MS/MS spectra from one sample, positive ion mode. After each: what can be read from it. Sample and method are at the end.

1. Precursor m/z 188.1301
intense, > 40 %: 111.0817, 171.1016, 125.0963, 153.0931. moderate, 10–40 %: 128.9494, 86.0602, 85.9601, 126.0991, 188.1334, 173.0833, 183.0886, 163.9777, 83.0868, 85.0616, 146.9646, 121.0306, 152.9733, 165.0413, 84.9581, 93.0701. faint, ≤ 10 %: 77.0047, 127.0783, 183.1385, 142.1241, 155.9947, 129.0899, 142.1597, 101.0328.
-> Ion formula probably C9H18NO3+. A better scan would help confirm this. Eluted at 179 s.
Annotated peaks: 171.1016 C9H15O3+ (NH3 lost); 142.1241 C8H16NO+ (CH2O2 lost); 125.0963 C8H13O+ (CH5NO2 lost); 111.0817 C7H11O+ (C2H7NO2 lost); 93.0701 C7H9+ (C2H9NO3 lost); 86.0602 C4H8NO+; 83.0868 C6H11+

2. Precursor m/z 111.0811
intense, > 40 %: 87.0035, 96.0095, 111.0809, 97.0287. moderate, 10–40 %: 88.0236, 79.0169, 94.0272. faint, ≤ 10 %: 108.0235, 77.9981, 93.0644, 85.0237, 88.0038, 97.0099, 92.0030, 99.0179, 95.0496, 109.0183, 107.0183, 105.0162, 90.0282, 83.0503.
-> Ion formula probably C7H11O+. A better scan would help confirm this. Much of the strong signal is not assigned to this ion. Eluted at 179 s.

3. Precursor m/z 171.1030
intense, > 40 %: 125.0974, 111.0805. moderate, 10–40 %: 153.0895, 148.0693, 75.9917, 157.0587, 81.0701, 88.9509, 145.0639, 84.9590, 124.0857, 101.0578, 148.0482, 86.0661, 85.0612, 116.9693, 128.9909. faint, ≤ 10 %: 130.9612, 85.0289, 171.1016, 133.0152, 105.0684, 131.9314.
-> Likely formula C9H14O3 ([M+H]+, ion C9H15O3+). Eluted at 180 s.

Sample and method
Instrument: maXis
Sample: run type: blank
Title: CMI - UVA Fecal Metabolomics 10.11.2018
